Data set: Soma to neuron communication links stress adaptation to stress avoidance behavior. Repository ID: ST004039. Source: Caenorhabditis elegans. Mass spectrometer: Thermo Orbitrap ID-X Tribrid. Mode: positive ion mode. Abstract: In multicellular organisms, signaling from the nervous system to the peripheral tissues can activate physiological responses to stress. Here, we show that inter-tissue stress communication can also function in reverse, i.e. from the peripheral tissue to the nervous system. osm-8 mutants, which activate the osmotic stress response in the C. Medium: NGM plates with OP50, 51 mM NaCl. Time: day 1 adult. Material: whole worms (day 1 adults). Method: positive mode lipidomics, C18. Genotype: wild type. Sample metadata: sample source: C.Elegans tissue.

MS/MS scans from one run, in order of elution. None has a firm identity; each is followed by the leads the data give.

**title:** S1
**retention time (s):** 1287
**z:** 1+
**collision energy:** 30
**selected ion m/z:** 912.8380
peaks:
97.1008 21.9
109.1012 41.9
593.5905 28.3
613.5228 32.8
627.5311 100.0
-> Tentative composition C59H110NO5+. This scan alone may not settle the call.

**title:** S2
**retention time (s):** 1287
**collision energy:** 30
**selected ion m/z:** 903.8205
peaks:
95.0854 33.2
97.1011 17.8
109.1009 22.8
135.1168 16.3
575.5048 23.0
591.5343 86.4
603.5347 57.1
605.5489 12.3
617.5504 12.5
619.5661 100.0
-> Tentative composition C57H108NO6+.

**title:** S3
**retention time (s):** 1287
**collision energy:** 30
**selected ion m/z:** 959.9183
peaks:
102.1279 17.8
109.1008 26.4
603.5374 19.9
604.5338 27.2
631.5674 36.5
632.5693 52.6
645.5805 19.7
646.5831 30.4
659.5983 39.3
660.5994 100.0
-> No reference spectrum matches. No confident formula. Fragments with one fitting formula: 109.1008 C8H13+, 102.1279 C6H16N+. The spectrum may be mixed.

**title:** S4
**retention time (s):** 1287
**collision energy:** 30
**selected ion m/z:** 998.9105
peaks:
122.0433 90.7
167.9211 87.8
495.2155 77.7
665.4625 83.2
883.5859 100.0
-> Tentative composition C64H120NO6+. This scan alone may not settle the call. Much of the strong signal is not assigned to this ion.

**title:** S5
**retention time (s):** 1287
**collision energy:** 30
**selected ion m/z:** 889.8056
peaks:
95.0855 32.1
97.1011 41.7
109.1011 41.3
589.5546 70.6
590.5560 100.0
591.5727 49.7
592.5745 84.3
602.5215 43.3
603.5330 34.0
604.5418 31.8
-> Composition C56H106NO6+; not identified further. Class: Glycerolipids. The selected precursor is its M+1 isotope peak. Estimated probability 0.92. The spectrum may be mixed.

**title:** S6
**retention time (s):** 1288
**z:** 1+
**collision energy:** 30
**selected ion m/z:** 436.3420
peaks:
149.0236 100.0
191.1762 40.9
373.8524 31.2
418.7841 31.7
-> Tentative composition C26H46NO4+. Much of the strong signal is not assigned to this ion.

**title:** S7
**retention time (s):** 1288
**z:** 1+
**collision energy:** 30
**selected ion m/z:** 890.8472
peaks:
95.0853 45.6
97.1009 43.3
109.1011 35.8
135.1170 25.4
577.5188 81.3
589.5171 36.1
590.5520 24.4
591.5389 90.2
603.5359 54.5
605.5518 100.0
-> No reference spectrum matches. No confident formula. Fragments with one fitting formula: 135.1170 C10H15+, 109.1011 C8H13+, 97.1009 C7H13+, 95.0853 C7H11+. The spectrum may be mixed.

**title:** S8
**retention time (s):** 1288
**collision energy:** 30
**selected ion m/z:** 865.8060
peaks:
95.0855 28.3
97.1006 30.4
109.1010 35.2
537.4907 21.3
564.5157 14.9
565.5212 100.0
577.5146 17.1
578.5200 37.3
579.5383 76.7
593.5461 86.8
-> Tentative composition C54H106NO6+. The selected precursor is its M+1 isotope peak.

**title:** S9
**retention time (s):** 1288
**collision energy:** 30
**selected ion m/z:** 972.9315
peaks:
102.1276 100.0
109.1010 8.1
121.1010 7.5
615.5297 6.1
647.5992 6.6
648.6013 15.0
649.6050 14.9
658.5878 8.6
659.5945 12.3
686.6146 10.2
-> Tentative composition C63H122NO5+. Another ion of the same compound would help confirm this. Estimated probability 0.57. The spectrum may be mixed.
Assigned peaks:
- 102.1276 C6H16N+
- 109.1010 C8H13+
- 121.1010 C9H13+
- 659.5945 C43H79O4+

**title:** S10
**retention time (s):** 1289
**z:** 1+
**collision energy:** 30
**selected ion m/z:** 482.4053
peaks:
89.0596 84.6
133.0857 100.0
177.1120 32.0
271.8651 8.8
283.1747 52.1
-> [M+NH4]+ of C25H52O7; a weak lead is CCCCCCCCCCCCCOCCOCCOCCOCCOCCOCCO or something close to it. Class: Organooxygen compounds. Estimated probability 0.52.
Candidates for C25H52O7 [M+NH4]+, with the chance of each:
- CCCCCCCCCCCCCOCCOCCOCCOCCOCCOCCO, p=0.32
- not listed, p=0.68
Assigned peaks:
- 283.1747 C12H27O7+

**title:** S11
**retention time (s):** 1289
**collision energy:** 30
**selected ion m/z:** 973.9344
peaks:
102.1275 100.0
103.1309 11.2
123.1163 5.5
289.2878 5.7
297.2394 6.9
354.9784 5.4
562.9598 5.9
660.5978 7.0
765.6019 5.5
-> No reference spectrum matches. No confident formula. Fragments with one fitting formula: 123.1163 C9H15+, 102.1275 C6H16N+. The spectrum may be mixed.

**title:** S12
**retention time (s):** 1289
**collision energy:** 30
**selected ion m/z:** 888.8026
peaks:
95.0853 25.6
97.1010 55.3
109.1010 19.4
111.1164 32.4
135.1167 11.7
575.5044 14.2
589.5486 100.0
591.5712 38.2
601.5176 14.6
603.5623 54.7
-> Tentative composition C56H106NO6+. Class: Glycerolipids. Estimated probability 0.57. The spectrum may be mixed.
Assigned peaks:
- 95.0853 C7H11+
- 97.1010 C7H13+
- 109.1010 C8H13+
- 111.1164 C8H15+
- 135.1167 C10H15+
- 591.5712 C39H75O3+
- 601.5176 C39H69O4+

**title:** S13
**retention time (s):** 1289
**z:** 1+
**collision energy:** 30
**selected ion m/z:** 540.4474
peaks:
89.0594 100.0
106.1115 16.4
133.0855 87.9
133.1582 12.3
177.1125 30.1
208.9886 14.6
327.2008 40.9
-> [M+NH4]+ of C28H58O8; a weak lead is CCCCCCCCCCCCCCOCCOCCOCCOCCOCCOCCOCCO or something close to it. Class: Organooxygen compounds. Estimated probability 0.59.
Candidates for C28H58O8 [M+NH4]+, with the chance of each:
- CCCCCCCCCCCCCCOCCOCCOCCOCCOCCOCCOCCO, p=0.59
- not listed, p=0.41
Assigned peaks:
- 327.2008 C14H31O8+

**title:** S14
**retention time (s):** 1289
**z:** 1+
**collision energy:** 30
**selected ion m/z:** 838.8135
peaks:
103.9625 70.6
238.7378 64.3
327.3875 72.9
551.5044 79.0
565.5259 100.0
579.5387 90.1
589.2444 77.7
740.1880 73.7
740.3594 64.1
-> Tentative composition C53H106NO5+. The selected precursor is its M+2 isotope peak.

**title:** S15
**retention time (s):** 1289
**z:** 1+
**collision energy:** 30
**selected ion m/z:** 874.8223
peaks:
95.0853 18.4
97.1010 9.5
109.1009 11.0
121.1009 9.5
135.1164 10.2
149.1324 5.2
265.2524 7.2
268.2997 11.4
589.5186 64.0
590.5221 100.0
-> Tentative composition C56H108NO5+. This scan alone may not settle the call. Estimated probability 0.80.
Assigned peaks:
- 95.0853 C7H11+
- 97.1010 C7H13+
- 109.1009 C8H13+
- 121.1009 C9H13+
- 135.1164 C10H15+
- 149.1324 C11H17+
- 265.2524 C18H33O+
- 268.2997 C18H38N+
- 589.5186 C38H69O4+
